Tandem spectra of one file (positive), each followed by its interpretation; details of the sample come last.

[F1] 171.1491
#1 55.055,"39" = C4H7+
#2 69.070,"38" = C5H9+
#3 72.044,"265" = C3H6NO+
#4 83.085,"81" = C6H11+
#5 84.044,"40" = C4H6NO+
#6 89.071,"542" = C3H9N2O+
#7 93.070,"36" = C7H9+
#8 97.008,"83"
#9 107.085,"65" = C8H11+
#10 111.044,"30"
#11 111.080,"37" = C7H11O+
#12 120.023,"55"
#13 125.096,"54"
#14 125.961,"34"
#15 130.008,"89"
#16 130.050,"88"
#17 130.966,"53"
#18 139.039,"56"
#19 148.018,"214"
#20 148.977,"161"
#21 153.091,"65"
#22 171.149,"1000" = C9H19N2O+ (precursor)
Call: Tentatively 3-Cyclohexyl-1,1-dimethylurea, CN(C)C(=O)NC1CCCCC1 or a related isomer (C9H18N2O, [M+H]+). Confidence 0.56. It comes off at 240 s.
Structure candidates for C9H18N2O [M+H]+, most likely first: 3-Cyclohexyl-1,1-dimethylurea, CN(C)C(=O)NC1CCCCC1, p=48% | none of these, p=52%

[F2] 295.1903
#1 71.085,"287" = C5H11+
#2 93.070,"273" = C7H9+
#3 95.085,"301" = C7H11+
#4 99.044,"397" = C5H7O2+
#5 99.080,"418" = C6H11O+
#6 107.086,"313" = C8H11+
#7 109.065,"285" = C7H9O+
#8 123.080,"264" = C8H11O+
#9 125.060,"405" = C7H9O2+
#10 125.096,"443"
#11 127.075,"320" = C7H11O2+
#12 149.096,"282" = C10H13O+
#13 151.112,"271" = C10H15O+
#14 153.091,"348" = C9H13O2+
#15 167.107,"542" = C10H15O2+
#16 195.101,"506" = C11H15O3+
#17 209.117,"582" = C12H17O3+
#18 211.075,"308"
#19 237.091,"1000"
#20 259.169,"258" = C17H23O2+
#21 277.180,"416" = C17H25O3+
#22 295.190,"441" = C17H27O4+ (precursor)
Call: Likely formula C17H26O4 ([M+H]+, ion C17H27O4+). Confidence 0.80. It comes off at 241 s.

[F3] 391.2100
#1 57.070,"56" = C4H9+
#2 59.049,"33" = C3H7O+
#3 71.086,"85" = C5H11+
#4 99.044,"33" = C5H7O2+
#5 107.049,"105" = C7H7O+
#6 109.065,"21"
#7 114.091,"103"
#8 121.065,"21"
#9 123.080,"20"
#10 125.096,"22"
#11 133.065,"24" = C9H9O+
#12 137.060,"21"
#13 147.080,"40" = C10H11O+
#14 149.023,"542" = C8H5O3+
#15 150.027,"23"
#16 167.034,"79" = C8H7O4+
#17 167.069,"32" = C9H11O3+
#18 187.111,"42" = C13H15O+
#19 197.060,"42" = C13H9O2+
#20 333.166,"71" = C17H26NaO5+
#21 373.200,"85"
#22 391.210,"1000" = C20H32NaO6+ (precursor)
Call: Ion formula probably C20H32NaO6+. Confidence 0.74. It comes off at 241 s.

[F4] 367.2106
#1 59.049,"712" = C3H7O+
#2 71.049,"204" = C4H7O+
#3 93.070,"167" = C7H9+
#4 95.049,"102" = C6H7O+
#5 95.085,"100" = C7H11+
#6 99.044,"1000" = C5H7O2+
#7 99.080,"144" = C6H11O+
#8 101.060,"95" = C5H9O2+
#9 107.085,"101" = C8H11+
#10 109.065,"344" = C7H9O+
#11 117.091,"220" = C6H13O2+
#12 119.086,"86" = C9H11+
#13 123.042,"78"
#14 123.080,"176" = C8H11O+
#15 125.060,"136" = C7H9O2+
#16 127.075,"104" = C7H11O2+
#17 137.096,"141" = C9H13O+
#18 165.091,"342" = C10H13O2+
#19 183.102,"173" = C10H15O3+
#20 225.110,"86"
#21 349.200,"154" = C20H29O5+
#22 367.209,"818" = C20H31O6+ (precursor)
Call: Ion formula probably C20H31O6+. This scan alone may not settle the call. Confidence 0.82. It comes off at 246 s.

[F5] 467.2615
#1 89.060,"46" = C4H9O2+
#2 99.044,"30" = C5H7O2+
#3 114.091,"100"
#4 123.042,"22" = C5H8NaO2+
#5 123.080,"24" = C8H11O+
#6 125.096,"31"
#7 133.086,"30" = C6H13O3+
#8 151.075,"22" = C9H11O2+
#9 165.090,"25"
#10 223.130,"21" = C11H20NaO3+
#11 245.138,"38" = C12H21O5+
#12 251.125,"43" = C12H20NaO4+
#13 265.141,"47" = C13H22NaO4+
#14 267.121,"22"
#15 309.166,"29"
#16 325.162,"31" = C15H26NaO6+
#17 351.177,"89" = C17H28NaO6+
#18 365.193,"37" = C18H30NaO6+
#19 391.209,"23" = C20H32NaO6+
#20 409.219,"59" = C20H34NaO7+
#21 449.252,"99" = C23H38NaO7+
#22 467.262,"1000" = C23H40NaO8+ (precursor)
Call: Likely formula C23H40O8 ([M+Na]+, ion C23H40NaO8+). This scan alone may not settle the call. Confidence 0.74. It comes off at 250 s.

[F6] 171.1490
#1 55.054,"45" = C4H7+
#2 72.044,"276" = C3H6NO+
#3 83.085,"81" = C6H11+
#4 84.044,"42" = C4H6NO+
#5 89.071,"539" = C3H9N2O+
#6 93.070,"33" = C7H9+
#7 97.008,"69"
#8 107.085,"68" = C8H11+
#9 109.101,"31" = C8H13+
#10 111.080,"30" = C7H11O+
#11 120.024,"50"
#12 125.096,"50"
#13 125.961,"30"
#14 130.008,"69"
#15 130.050,"79"
#16 130.966,"48"
#17 135.080,"39"
#18 139.039,"29"
#19 148.018,"182"
#20 148.977,"154"
#21 153.091,"69"
#22 171.149,"1000" = C9H19N2O+ (precursor)
Call: Tentatively 3-Cyclohexyl-1,1-dimethylurea, CN(C)C(=O)NC1CCCCC1 or a related isomer (C9H18N2O, [M+H]+). Confidence 0.56. It comes off at 253 s.
Structure candidates for C9H18N2O [M+H]+, most likely first: 3-Cyclohexyl-1,1-dimethylurea, CN(C)C(=O)NC1CCCCC1, p=47% | none of these, p=53%

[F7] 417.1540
#1 71.049,"45" = C4H7O+
#2 81.070,"34"
#3 83.085,"44" = C6H11+
#4 95.086,"37"
#5 99.044,"155" = C5H7O2+
#6 107.049,"33"
#7 111.080,"46" = C7H11O+
#8 114.091,"139"
#9 123.080,"53" = C8H11O+
#10 125.096,"35"
#11 167.070,"1000" = C9H11O3+
#12 168.074,"61"
#13 173.060,"203" = C11H9O2+
#14 175.097,"35"
#15 181.049,"446" = C9H9O4+
#16 191.070,"183" = C11H11O3+
#17 205.086,"56" = C12H13O3+
#18 213.112,"74" = C11H17O4+
#19 233.080,"121" = C13H13O4+
#20 235.096,"59" = C13H15O4+
#21 387.143,"137" = C21H23O7+
#22 417.155,"338" = C22H25O8+ (precursor)
Call: Likely formula C22H24O8 ([M+H]+, ion C22H25O8+). Confidence 0.78. It comes off at 255 s.
Structure candidates, most likely first: COc1cc(C2OCC3C(c4cc(OC)c5c(c4)OCO5)OCC23)cc(OC)c1O as [M+H]+, p=7% | COc1cc(C2OCC3C(c4cc(OC)c(O)c(OC)c4)OCC23)cc(C=O)c1O as [M+H]+, p=4% | Ciwujiatone, COc1cc(C(=O)C2COC(c3cc(OC)c(O)c(OC)c3)C2CO)cc(OC)c1O as [M+H-H2O]+, p=4% | 1-Acetoxypinoresinol, COc1cc(C2OCC3(OC(C)=O)C(c4ccc(O)c(OC)c4)OCC23)ccc1O as [M+H]+, p=4% | none of these, p=81%

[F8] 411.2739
#1 59.049,"441" = C3H7O+
#2 71.049,"145" = C4H7O+
#3 85.065,"134" = C5H9O+
#4 93.070,"179" = C7H9+
#5 95.049,"110" = C6H7O+
#6 95.085,"130" = C7H11+
#7 97.101,"125" = C7H13+
#8 99.044,"246" = C5H7O2+
#9 107.085,"244" = C8H11+
#10 109.065,"167" = C7H9O+
#11 111.080,"127" = C7H11O+
#12 114.091,"1000"
#13 123.080,"194" = C8H11O+
#14 125.096,"446"
#15 127.112,"124" = C8H15O+
#16 139.075,"283" = C8H11O2+
#17 143.107,"343" = C8H15O2+
#18 149.096,"111" = C10H13O+
#19 167.070,"123" = C9H11O3+
#20 227.127,"134" = C12H19O4+
#21 228.159,"138"
#22 411.275,"144" = C23H39O6+ (precursor)
Call: Likely formula C23H38O6 ([M+H]+, ion C23H39O6+). Confidence 0.85. It comes off at 255 s.

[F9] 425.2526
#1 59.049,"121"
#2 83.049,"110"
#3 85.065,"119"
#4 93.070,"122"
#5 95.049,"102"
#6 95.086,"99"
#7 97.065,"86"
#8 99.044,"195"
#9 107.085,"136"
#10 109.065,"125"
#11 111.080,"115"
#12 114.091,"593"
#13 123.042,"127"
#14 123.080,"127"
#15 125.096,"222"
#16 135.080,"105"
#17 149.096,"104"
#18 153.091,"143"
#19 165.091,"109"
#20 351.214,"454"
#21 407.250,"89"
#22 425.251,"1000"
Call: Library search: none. No formula scored well. Low-mass fragments fit 153.091 C9H13O2+, 149.096 C10H13O+, 135.080 C9H11O+, 123.080 C8H11O+, 114.091 C6H12NO+, 111.080 C7H11O+, 109.065 C7H9O+, 107.085 C8H11+, 99.044 C5H7O2+, 97.065 C6H9O+, 95.086 C7H11+, 95.049 C6H7O+, 93.070 C7H9+, 85.065 C5H9O+, 83.049 C5H7O+, 59.049 C3H7O+. It comes off at 255 s.

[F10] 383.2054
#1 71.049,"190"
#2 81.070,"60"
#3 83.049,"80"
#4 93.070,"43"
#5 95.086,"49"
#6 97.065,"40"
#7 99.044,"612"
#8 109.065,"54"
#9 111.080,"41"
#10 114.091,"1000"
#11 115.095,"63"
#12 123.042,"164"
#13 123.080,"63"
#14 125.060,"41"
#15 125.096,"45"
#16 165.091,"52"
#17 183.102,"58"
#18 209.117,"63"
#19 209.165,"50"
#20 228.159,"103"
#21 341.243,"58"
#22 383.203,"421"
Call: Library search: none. Tentative formulas, best first: C19H28N4NaO3+, score 0.10; C14H32N4O6P+, score 0.09. Low-mass fragments fit 123.080 C8H11O+, 114.091 C6H12NO+, 109.065 C7H9O+, 99.044 C5H7O2+, 83.049 C5H7O+, 81.070 C6H9+, 71.049 C4H7O+. It comes off at 259 s.

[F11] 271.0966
#1 81.070,"37" = C6H9+
#2 91.054,"57" = C7H7+
#3 95.085,"42"
#4 109.101,"30"
#5 119.049,"98" = C8H7O+
#6 137.060,"45" = C8H9O2+
#7 153.070,"63" = C12H9+
#8 155.085,"64" = C12H11+
#9 165.070,"235" = C13H9+
#10 181.065,"50" = C13H9O+
#11 183.080,"308" = C13H11O+
#12 193.064,"111" = C14H9O+
#13 207.044,"30"
#14 211.075,"361" = C14H11O2+
#15 212.080,"51"
#16 221.060,"127" = C15H9O2+
#17 225.091,"29" = C15H13O2+
#18 228.078,"36"
#19 239.070,"77" = C15H11O3+
#20 242.093,"46" = C15H14O3+•
#21 243.101,"52" = C15H15O3+
#22 271.096,"1000" = C16H15O4+ (precursor)
Call: Tentatively COc1cc(C=Cc2ccc(O)c(C=O)c2)ccc1O or a related isomer (C16H14O4, [M+H]+). Class: Stilbenes. Confidence 0.51. It comes off at 260 s.
Structure candidates for C16H14O4 [M+H]+, most likely first: COc1cc(C=Cc2ccc(O)c(C=O)c2)ccc1O, p=12% | COc1cc(C=Cc2ccc(O)cc2)cc(C=O)c1O (in silico), p=5% | none of these, p=83%

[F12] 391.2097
#1 57.070,"49" = C4H9+
#2 71.086,"69" = C5H11+
#3 83.085,"19" = C6H11+
#4 93.070,"13"
#5 95.085,"12"
#6 99.044,"15"
#7 107.085,"14"
#8 109.065,"15"
#9 111.080,"14"
#10 125.096,"30"
#11 149.023,"400" = C8H5O3+
#12 150.027,"18"
#13 167.034,"62" = C8H7O4+
#14 167.070,"14"
#15 373.197,"16"
#16 373.230,"17"
#17 391.209,"1000" = C20H32NaO6+ (precursor)
Call: Ion formula probably C20H32NaO6+. Confidence 0.67. It comes off at 267 s.

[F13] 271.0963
#1 81.070,"40" = C6H9+
#2 83.085,"36"
#3 91.054,"53" = C7H7+
#4 119.049,"87" = C8H7O+
#5 125.096,"34"
#6 137.060,"41" = C8H9O2+
#7 141.091,"43"
#8 153.070,"71" = C12H9+
#9 155.085,"60" = C12H11+
#10 165.070,"225" = C13H9+
#11 181.065,"47" = C13H9O+
#12 183.080,"307" = C13H11O+
#13 193.064,"115" = C14H9O+
#14 211.075,"376" = C14H11O2+
#15 212.080,"46"
#16 221.060,"121" = C15H9O2+
#17 228.078,"36"
#18 229.091,"45"
#19 239.070,"70" = C15H11O3+
#20 242.094,"42" = C15H14O3+•
#21 243.101,"45" = C15H15O3+
#22 271.096,"1000" = C16H15O4+ (precursor)
Call: Tentatively COc1cc(C=Cc2ccc(O)c(C=O)c2)ccc1O or a related isomer (C16H14O4, [M+H]+). Class: Stilbenes. Confidence 0.51. It comes off at 271 s.
Structure candidates for C16H14O4 [M+H]+, most likely first: COc1cc(C=Cc2ccc(O)c(C=O)c2)ccc1O, p=12% | COc1cc(C=Cc2ccc(O)cc2)cc(C=O)c1O (in silico), p=5% | none of these, p=83%

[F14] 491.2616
#1 59.049,"41" = C3H7O+
#2 71.049,"18" = C4H7O+
#3 85.065,"18" = C5H9O+
#4 93.070,"20" = C7H9+
#5 95.085,"21" = C7H11+
#6 99.044,"32" = C5H7O2+
#7 107.085,"30" = C8H11+
#8 109.065,"33" = C7H9O+
#9 111.080,"19" = C7H11O+
#10 114.091,"52"
#11 123.080,"29" = C8H11O+
#12 125.096,"35"
#13 149.096,"27" = C10H13O+
#14 165.090,"29" = C10H13O2+
#15 167.070,"20" = C9H11O3+
#16 191.105,"22"
#17 227.127,"30" = C12H19O4+
#18 251.126,"23"
#19 335.183,"114" = C17H28NaO5+
#20 433.219,"23" = C22H34NaO7+
#21 473.247,"47"
#22 491.259,"1000" = C25H40NaO8+ (precursor)
Call: Likely formula C25H40O8 ([M+Na]+, ion C25H40NaO8+). Confidence 0.78. It comes off at 271 s.

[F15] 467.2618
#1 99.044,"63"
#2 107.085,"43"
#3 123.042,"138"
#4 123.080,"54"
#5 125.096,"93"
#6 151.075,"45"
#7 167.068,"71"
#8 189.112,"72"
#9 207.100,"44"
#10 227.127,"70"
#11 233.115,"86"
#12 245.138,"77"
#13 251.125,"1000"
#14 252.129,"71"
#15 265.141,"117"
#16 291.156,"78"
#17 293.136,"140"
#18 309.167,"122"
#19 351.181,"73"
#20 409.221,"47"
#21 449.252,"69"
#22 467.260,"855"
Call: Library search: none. Tentative formulas, best first: C23H40NaO8+, score 0.09. Low-mass fragments fit 123.080 C8H11O+, 99.044 C5H7O2+. It comes off at 272 s.

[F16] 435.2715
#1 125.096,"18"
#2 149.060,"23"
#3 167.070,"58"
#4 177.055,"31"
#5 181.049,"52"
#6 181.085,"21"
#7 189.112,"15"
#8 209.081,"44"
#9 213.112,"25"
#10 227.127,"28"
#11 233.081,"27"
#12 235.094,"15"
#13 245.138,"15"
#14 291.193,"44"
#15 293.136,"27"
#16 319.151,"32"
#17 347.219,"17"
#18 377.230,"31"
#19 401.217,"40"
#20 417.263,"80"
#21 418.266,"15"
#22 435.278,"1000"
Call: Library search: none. No formula scored well. It comes off at 278 s.

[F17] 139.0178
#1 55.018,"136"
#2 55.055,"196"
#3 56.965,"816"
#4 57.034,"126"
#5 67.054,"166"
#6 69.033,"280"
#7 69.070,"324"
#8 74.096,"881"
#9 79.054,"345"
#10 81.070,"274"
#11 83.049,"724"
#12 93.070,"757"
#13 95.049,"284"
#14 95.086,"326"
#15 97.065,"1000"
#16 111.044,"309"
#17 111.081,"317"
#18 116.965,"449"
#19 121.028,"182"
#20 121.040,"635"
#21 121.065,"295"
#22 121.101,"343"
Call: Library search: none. No formula scored well. Low-mass fragments fit 57.034 C3H5O+, 55.055 C4H7+. It comes off at 280 s.

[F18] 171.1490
#1 55.055,"43" = C4H7+
#2 72.044,"271" = C3H6NO+
#3 83.085,"87" = C6H11+
#4 84.044,"43" = C4H6NO+
#5 89.071,"551" = C3H9N2O+
#6 93.070,"32" = C7H9+
#7 97.008,"48"
#8 97.101,"29" = C7H13+
#9 107.085,"55" = C8H11+
#10 109.101,"26" = C8H13+
#11 111.080,"28" = C7H11O+
#12 120.024,"38"
#13 125.096,"51"
#14 130.008,"55"
#15 130.050,"87"
#16 130.966,"35"
#17 135.081,"29"
#18 139.039,"27"
#19 148.018,"119"
#20 148.977,"140"
#21 153.091,"53"
#22 171.149,"1000" = C9H19N2O+ (precursor)
Call: Tentatively 3-Cyclohexyl-1,1-dimethylurea, CN(C)C(=O)NC1CCCCC1 or a related isomer (C9H18N2O, [M+H]+). Confidence 0.56. It comes off at 280 s.
Structure candidates for C9H18N2O [M+H]+, most likely first: 3-Cyclohexyl-1,1-dimethylurea, CN(C)C(=O)NC1CCCCC1, p=47% | none of these, p=53%

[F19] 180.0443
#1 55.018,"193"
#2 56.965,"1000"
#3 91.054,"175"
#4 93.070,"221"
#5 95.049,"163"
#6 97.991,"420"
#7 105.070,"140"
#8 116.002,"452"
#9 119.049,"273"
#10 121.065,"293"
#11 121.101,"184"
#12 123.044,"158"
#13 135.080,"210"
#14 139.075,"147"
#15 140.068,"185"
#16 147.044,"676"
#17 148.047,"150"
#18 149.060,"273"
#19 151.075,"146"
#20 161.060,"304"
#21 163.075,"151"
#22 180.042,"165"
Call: Reads as calcium adduct ion (CaC6H10N3O+). This scan alone may not settle the call. Confidence 0.92. It comes off at 281 s.

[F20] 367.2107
#1 81.070,"99" = C6H9+
#2 93.070,"111" = C7H9+
#3 95.086,"116" = C7H11+
#4 99.044,"283" = C5H7O2+
#5 99.080,"94" = C6H11O+
#6 107.085,"106" = C8H11+
#7 109.065,"108" = C7H9O+
#8 109.101,"95" = C8H13+
#9 123.080,"112" = C8H11O+
#10 125.096,"118"
#11 133.101,"100" = C10H13+
#12 151.112,"99" = C10H15O+
#13 163.112,"93" = C11H15O+
#14 249.146,"128" = C13H22NaO3+
#15 251.126,"320" = C12H20NaO4+
#16 275.200,"118" = C18H27O2+
#17 307.095,"109"
#18 331.190,"102"
#19 335.091,"390"
#20 336.096,"91"
#21 349.200,"182"
#22 367.209,"1000" = C18H32NaO6+ (precursor)
Call: Ion formula probably C18H32NaO6+. Confidence 0.63. It comes off at 283 s.

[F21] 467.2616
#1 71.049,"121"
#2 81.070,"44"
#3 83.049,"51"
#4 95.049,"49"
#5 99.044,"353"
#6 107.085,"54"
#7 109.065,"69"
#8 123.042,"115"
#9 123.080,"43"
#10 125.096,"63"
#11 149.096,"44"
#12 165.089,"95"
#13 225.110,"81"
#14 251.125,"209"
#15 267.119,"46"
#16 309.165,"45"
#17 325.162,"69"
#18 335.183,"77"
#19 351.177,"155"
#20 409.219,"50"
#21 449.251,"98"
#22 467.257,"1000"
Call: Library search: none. No formula scored well. Precursor loses H2O to 449.251. Low-mass fragments fit 149.096 C10H13O+, 123.080 C8H11O+, 109.065 C7H9O+, 107.085 C8H11+, 99.044 C5H7O2+, 95.049 C6H7O+, 83.049 C5H7O+, 81.070 C6H9+, 71.049 C4H7O+. It comes off at 283 s.

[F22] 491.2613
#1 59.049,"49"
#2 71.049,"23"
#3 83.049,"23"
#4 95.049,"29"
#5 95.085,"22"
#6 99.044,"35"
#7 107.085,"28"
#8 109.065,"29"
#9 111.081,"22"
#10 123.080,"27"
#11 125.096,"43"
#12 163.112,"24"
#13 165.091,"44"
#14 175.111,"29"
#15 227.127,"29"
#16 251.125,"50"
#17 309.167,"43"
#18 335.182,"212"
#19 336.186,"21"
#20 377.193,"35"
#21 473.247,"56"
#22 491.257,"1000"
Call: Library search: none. Tentative formulas, best first: C25H40NaO8+, score 0.37. Low-mass fragments fit 163.112 C11H15O+, 123.080 C8H11O+, 111.081 C7H11O+, 109.065 C7H9O+, 107.085 C8H11+, 99.044 C5H7O2+, 95.085 C7H11+, 95.049 C6H7O+, 83.049 C5H7O+, 71.049 C4H7O+, 59.049 C3H7O+. It comes off at 283 s.

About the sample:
Source given for the study: built environment
MS platform: Q Exactive
Preparation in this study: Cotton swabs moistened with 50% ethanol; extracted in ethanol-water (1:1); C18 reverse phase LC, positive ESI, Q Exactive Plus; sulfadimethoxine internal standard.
Sample: setting: office building; method: C18 positive ESI Q Exactive Plus; extract: 50% ethanol; surface location: floor_addIfOfficeOrLab; material: linoleum surface swab
Title: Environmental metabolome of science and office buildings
Tags: built environment
Accession: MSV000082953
